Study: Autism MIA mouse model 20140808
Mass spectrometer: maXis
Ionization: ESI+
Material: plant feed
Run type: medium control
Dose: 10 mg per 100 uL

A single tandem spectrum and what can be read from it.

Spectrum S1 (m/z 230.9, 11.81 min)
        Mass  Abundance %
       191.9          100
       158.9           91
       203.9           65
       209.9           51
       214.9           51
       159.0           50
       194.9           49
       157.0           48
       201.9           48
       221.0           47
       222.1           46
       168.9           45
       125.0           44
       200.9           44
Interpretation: Likely inorganic or metal-containing ion.
